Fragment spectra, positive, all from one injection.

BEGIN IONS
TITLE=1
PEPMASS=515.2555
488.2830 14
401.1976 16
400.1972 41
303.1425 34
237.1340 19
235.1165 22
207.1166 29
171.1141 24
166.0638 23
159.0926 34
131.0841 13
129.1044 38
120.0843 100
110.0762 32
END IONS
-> By mass alone: 159.0926 C10H11N2+. Formula: undetermined. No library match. Eluted at 237 s.

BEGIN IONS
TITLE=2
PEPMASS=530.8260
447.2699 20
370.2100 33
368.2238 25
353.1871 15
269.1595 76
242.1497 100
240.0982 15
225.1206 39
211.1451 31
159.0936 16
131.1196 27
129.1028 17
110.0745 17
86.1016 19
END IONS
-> By mass alone: 129.1028 C6H13N2O+. Formula: undetermined. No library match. Eluted at 245 s.

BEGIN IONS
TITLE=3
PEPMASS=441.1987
178.0594 11
177.0558 100 C10H9O3+ feruloyl acylium
149.0621 7
146.0336 6
145.0306 55
117.0374 9
END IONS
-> [M+H]+ of C24H28N2O6, probably Diferuloyl putrescine, COc1cc(C=CC(=O)NCCCCNC(=O)C=Cc2ccc(O)c(OC)c2)ccc1O. This scan alone may not settle the call. Confidence 0.78. Eluted at 253 s.
Ranked candidates for C24H28N2O6 [M+H]+: Diferuloyl putrescine, COc1cc(C=CC(=O)NCCCCNC(=O)C=Cc2ccc(O)c(OC)c2)ccc1O 78%; something else 22%

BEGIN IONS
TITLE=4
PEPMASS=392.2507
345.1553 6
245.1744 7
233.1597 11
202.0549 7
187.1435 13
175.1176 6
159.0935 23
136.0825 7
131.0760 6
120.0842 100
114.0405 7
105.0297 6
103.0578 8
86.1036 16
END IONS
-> Ion formula C21H34N3O4+; adduct and structure open. This scan alone may not settle the call. Some main peaks are unassigned, so the spectrum may be mixed. Eluted at 240 s.

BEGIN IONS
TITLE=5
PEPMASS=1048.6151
1033.5917 12 C51H91N3O14S2+•
1032.6031 21 C52H92N2O14S2+•
1031.5868 30
538.2764 18
533.3208 18
517.3005 37
516.2970 75
500.2921 9
499.2874 38
498.2874 100
481.2774 26
480.2762 81
463.2624 23
462.2661 63
END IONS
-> Best ion formula, uncertain: C52H94N3O14S2+. Another ion of the same compound would help confirm this. Confidence 0.85. Eluted at 283 s.

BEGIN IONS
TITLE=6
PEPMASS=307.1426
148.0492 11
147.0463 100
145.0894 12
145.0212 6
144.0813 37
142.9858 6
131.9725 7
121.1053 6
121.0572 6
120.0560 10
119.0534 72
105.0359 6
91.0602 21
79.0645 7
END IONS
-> Best ion formula, uncertain: C19H19N2O2+. This scan alone may not settle the call. Some main peaks are unassigned, so the spectrum may be mixed. Eluted at 299 s.

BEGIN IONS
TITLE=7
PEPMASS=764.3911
566.2582 50 C24H36N7O9+
506.2421 23
505.2447 45
403.1945 100 C15H27N6O7+
306.1342 19
284.1382 43
261.1191 50 C9H17N4O5+
256.1420 32 C12H20N2O4+•
243.1718 19 C12H23N2O3+
235.1146 23 C6H15N6O4+
226.1537 20 C9H18N6O+•
217.1333 21 C13H17N2O+
199.1450 37 C10H19N2O2+
136.0775 20
END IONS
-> Best ion formula, uncertain: C39H54N7O9+. Confidence 0.59. Eluted at 236 s.
Ranked candidates for C39H53N7O9 [M+H]+: CC(C)C(N)C(=O)NC(C(=O)NC(Cc1ccc(O)cc1)C(=O)N1CCCC1C(=O)NC(Cc1c[nH]c2ccccc12)C(=O)NC(C(=O)O)C(C)O)C(C)C 34%; something else 66%

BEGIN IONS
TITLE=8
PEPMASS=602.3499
489.2701 89 C25H37N4O6+
392.2141 38 C15H30N5O7+
378.1811 25
377.1780 53
295.1652 33 C15H23N2O4+
280.1304 40 C13H18N3O4+
261.1211 36
245.1268 51
233.1282 38 C13H17N2O2+
217.1334 100 C13H17N2O+
211.1437 72 C11H19N2O2+
183.1507 86
136.0770 37
129.1046 46
END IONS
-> Best ion formula, uncertain: C31H48N5O7+. Confidence 0.54. Eluted at 234 s.

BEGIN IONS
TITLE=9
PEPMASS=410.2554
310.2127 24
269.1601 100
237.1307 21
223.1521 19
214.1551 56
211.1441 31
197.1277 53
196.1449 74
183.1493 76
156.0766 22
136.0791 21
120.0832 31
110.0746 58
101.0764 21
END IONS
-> By mass alone: 156.0766 C6H10N3O2+. Formula: undetermined. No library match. Eluted at 237 s.

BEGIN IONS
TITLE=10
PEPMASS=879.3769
617.2409 6
616.2343 26 C38H34NO7+
615.2281 43 C29H35N4O11+
588.2398 7 C37H34NO6+
587.2402 18 C33H35N2O8+
440.1833 22 C23H26N3O6+
439.1830 51
411.1888 16 C18H27N4O7+
323.0907 21
203.1054 6
201.1175 6
190.0470 6 C5H8N3O5+
178.0581 11
177.0558 100 C10H9O3+
END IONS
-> Ion C48H55N4O12+, likely [M+H]+ of C48H54N4O12; structure open. Confidence 0.71. Eluted at 277 s.

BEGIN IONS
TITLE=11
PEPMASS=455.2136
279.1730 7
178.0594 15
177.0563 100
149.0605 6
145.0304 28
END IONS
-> Best ion formula, uncertain: C25H31N2O6+. This scan alone may not settle the call. Eluted at 269 s.

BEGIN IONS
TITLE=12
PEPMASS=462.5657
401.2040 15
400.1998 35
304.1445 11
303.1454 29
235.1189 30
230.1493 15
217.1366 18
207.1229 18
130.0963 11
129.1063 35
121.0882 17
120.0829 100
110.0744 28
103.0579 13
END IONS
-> Formula: undetermined. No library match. Eluted at 237 s.

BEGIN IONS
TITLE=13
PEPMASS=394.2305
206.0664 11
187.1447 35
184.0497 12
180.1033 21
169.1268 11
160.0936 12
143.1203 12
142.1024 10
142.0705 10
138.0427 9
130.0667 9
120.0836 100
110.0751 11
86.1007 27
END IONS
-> Best ion formula, uncertain: C20H32N3O5+. Some main peaks are unassigned, so the spectrum may be mixed. Eluted at 239 s.

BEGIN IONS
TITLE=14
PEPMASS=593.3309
593.3322 13 C33H45N4O6+ precursor
554.2473 8
470.2633 8
469.2479 12 C30H33N2O3+
468.2514 6
466.2311 9
345.1728 29
344.1700 100 C14H24N4O6+•
343.1624 95 C14H23N4O6+
283.1414 6 C12H19N4O4+
146.0614 6
129.1043 6
120.0830 8
110.0758 6
END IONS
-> Ion C33H45N4O6+, likely [M+H]+ of C33H44N4O6; structure open. Likely class: Tetrapyrroles and derivatives. Confidence 0.81. Eluted at 267 s.
Ranked candidates for C33H44N4O6 [M+H]+: CCC1=C(C)C(=O)NC1CC1=NC(=Cc2[nH]c(CC3NC(=O)C(CC)C3C)c(C)c2CCC(=O)O)C(CCC(=O)O)=C1C (in silico) 12%; CCC=C(C)C(Cc1[nH]c(C=C2N=C(CC3NC(=O)C(C)=C3CC)C(C)=C2CCC(=O)O)c(CCC(=O)O)c1C)NC=O 4%; something else 84%

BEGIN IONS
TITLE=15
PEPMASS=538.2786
520.2656 14
503.2587 6
502.2550 20
484.2497 8
395.2562 9
310.1058 6
233.0563 6
215.1384 6
183.1505 7
150.0011 9
149.0081 7
148.0071 100 C4H6NO3S+
130.0661 5 C9H8N+
129.1040 6
END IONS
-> Tentatively Taurocholic acid, CC(CCC(=O)NCCS(=O)(=O)O)C1CCC2C3C(O)CC4CC(O)CCC4(C)C3CC(O)C12C or a related isomer (C26H45NO7S, [M+Na]+). Confidence 0.56. Eluted at 274 s.

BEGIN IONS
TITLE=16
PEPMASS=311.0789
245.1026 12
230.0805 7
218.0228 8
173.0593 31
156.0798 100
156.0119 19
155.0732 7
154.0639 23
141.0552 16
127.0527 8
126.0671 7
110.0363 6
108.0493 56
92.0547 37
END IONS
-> [M+H]+ of C12H14N4O4S, probably Sulfadimethoxine, COc1cc(NS(=O)(=O)c2ccc(N)cc2)nc(OC)n1. Eluted at 256 s.

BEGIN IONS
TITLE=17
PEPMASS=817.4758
817.4840 10 C40H65N8O10+ precursor
593.3162 4
592.3127 5 C31H46NO10+
591.3147 18
480.2342 5
479.2283 20
478.2288 100
332.1560 19
245.1284 12 C14H17N2O2+
234.1095 23
227.1762 17 C12H23N2O2+
217.1354 13
199.1828 5
159.0920 6 C10H11N2+
END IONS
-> Ion C40H65N8O10+, likely [M+H]+ of C40H64N8O10; structure open. Confidence 0.71. Eluted at 250 s.

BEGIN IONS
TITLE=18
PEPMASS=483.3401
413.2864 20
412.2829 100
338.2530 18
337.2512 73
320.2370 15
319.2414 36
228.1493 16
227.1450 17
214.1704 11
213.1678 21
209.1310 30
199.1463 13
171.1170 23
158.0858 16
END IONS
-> [M+NH4]+ of C26H43NO6; probably glycocholic acid, CC(CCC(=O)NCC(=O)O)C1CCC2C3C(O)CC4CC(O)CCC4(C)C3CC(O)C12C or a near isomer. Eluted at 297 s.

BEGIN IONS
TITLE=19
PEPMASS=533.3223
481.2803 17
480.2779 35 C26H42NO5S+ (2 H2O + NH3 lost)
462.2630 53
355.2614 33
338.2502 16
337.2510 93 C16H37N2O3S+
319.2416 29
300.1266 21 C14H22NO4S+
209.1307 16
208.0651 17 C7H14NO4S+
173.1340 19
161.1320 29 C12H17+
159.1187 33
126.0254 100 C5H6N2S+•
END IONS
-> Tentatively Taurocholic acid, CC(CCC(=O)NCCS(=O)(=O)O)C1CCC2C3C(O)CC4CC(O)CCC4(C)C3CC(O)C12C or a related isomer (C26H45NO7S, [M+NH4]+). This scan alone may not settle the call. Confidence 0.52. Eluted at 256 s.
Ranked candidates for C26H45NO7S [M+NH4]+: CC(CCC(=O)NCCS(=O)(=O)O)C1CCC2C3(O)CCC4CC(O)CCC4(C)C3CC(O)C12C 6%; taurohyocholic acid, CC(CCC(=O)NCCS(=O)(=O)O)C1CCC2C3C(O)C(O)C4CC(O)CCC4(C)C3CCC12C 6%; Taurocholic acid, CC(CCC(=O)NCCS(=O)(=O)O)C1CCC2C3C(O)CC4CC(O)CCC4(C)C3CC(O)C12C 3%; something else 85%

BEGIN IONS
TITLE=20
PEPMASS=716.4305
570.3665 12 C31H48N5O5+
491.2671 26
490.2640 100 C19H36N7O8+
458.2815 8
345.1946 13
344.1969 54 C19H26N3O3+
247.1415 9
246.1424 46
245.1268 88
227.1762 15 C12H23N2O2+
217.1337 24 C13H17N2O+
147.0783 16
129.1060 7
120.0844 12
END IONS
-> Ion C36H58N7O8+, likely [M+H]+ of C36H57N7O8; structure open. Confidence 0.82. Eluted at 246 s.

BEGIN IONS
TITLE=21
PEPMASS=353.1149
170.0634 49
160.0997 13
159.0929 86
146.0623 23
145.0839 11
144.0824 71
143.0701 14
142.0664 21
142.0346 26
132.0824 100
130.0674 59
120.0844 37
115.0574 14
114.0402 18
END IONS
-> Best ion formula, uncertain: C16H21N2O5S+. Eluted at 230 s.

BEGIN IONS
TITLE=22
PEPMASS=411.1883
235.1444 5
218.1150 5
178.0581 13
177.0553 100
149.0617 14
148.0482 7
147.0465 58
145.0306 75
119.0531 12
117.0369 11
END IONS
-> Ion formula C23H27N2O5+; adduct and structure open. This scan alone may not settle the call. Some main peaks are unassigned, so the spectrum may be mixed. Eluted at 250 s.

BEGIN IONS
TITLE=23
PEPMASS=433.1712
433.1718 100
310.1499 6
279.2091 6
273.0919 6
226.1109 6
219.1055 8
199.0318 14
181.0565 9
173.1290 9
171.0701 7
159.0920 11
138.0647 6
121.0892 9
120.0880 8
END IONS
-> Ion formula C23H26N2NaO5+; adduct and structure open. Another ion of the same compound would help confirm this. Eluted at 251 s.

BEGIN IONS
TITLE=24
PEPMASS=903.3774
464.1814 25
463.1824 100
457.2739 6
419.1917 7
374.1579 8
316.0855 8 C20H11N3Na+
260.1070 8 C18H14NO+
233.0940 8 C15H14NaO+
229.1476 7
226.1171 6 C8H17N3NaO3+
217.1349 9 C13H17N2O+
204.0882 12 C9H13N2NaO2+•
129.1063 7
101.0763 9
END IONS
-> Tentatively Diferuloyl putrescine, COc1cc(C=CC(=O)NCCCCNC(=O)C=Cc2ccc(O)c(OC)c2)ccc1O or a related isomer (C24H28N2O6, [2M+Na]+). Another ion of the same compound would help confirm this. Confidence 0.57. Eluted at 255 s.

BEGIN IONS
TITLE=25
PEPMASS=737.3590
557.7537 12
557.2577 15
363.2058 13
362.2084 61
317.1817 10 C13H25N4O5+
201.1206 17
200.1448 13
199.1452 100 C10H19N2O2+
177.0589 10
171.1501 28 C9H19N2O+
136.0776 49
129.1045 20
120.0839 14
86.1021 15
END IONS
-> Best ion formula, uncertain: C36H54KN6O8+. Another ion of the same compound would help confirm this. Confidence 0.86. Eluted at 247 s.

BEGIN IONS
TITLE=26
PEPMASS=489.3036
264.1370 12
263.1388 100 C14H19N2O3+
242.1468 6
217.1349 6 C13H17N2O+
199.1809 13 C11H23N2O+
195.0769 4 C9H11N2O3+
159.0957 6
136.0756 6 C8H10NO+
120.0807 5 C8H10N+
116.0731 4
86.1011 14
END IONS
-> Best ion formula, uncertain: C26H41N4O5+. Confidence 0.56. Eluted at 248 s.

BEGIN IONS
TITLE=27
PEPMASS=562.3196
465.2796 21
370.2054 13 C25H26N2O+•
302.1537 26 C21H20NO+
255.1418 31
243.1574 13
242.1490 62
240.0961 19
225.1220 25
214.1498 15
199.0724 14 C8H11N2O4+
156.0788 100
131.1190 27 C6H15N2O+
129.1051 20
110.0757 21
END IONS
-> Ion C28H44N5O7+, likely [M+H]+ of C28H43N5O7; structure open. Likely class: Polypeptides. This scan alone may not settle the call. Confidence 0.90. Eluted at 230 s.

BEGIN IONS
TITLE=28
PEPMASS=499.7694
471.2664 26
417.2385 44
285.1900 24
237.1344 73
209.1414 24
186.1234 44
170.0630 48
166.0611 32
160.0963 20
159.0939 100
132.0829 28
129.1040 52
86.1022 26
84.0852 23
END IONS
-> Formula: undetermined. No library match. Eluted at 235 s.

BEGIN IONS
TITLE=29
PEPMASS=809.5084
809.5117 22 C39H69N8O10+ precursor
582.3696 18
581.3640 69 C23H49N8O9+
527.3240 29
526.3220 100
468.2808 18
316.1857 50 C12H24N6O4+•
298.1758 71 C14H24N3O4+
280.1667 22 C14H22N3O3+
229.1545 67 C11H21N2O3+
211.1445 26 C11H19N2O2+
207.0653 18 C11H11O4+
183.1494 22 C10H19N2O+
177.0549 22 C10H9O3+
END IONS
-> Best ion formula, uncertain: C39H69N8O10+. Confidence 0.58. Eluted at 269 s.

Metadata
Organism: Mus musculus
Instrument: maXis 4G
Study design: Mice were gavaged with vehicle or bile acids (glycocholic, taurocholic, a mix of novel phenylalanocholic, leucocholic and tyrosocholic acids, and PLT). Feces, blood and gut and liver tissues were sampled to follow bile acid metabolism and distribution.
Sample: material: stomach; extract: methanol-water (7:3); treatment: glycocholic acid gavage
Title: Bile acids gavage experiment
Tags: bile acids, mice
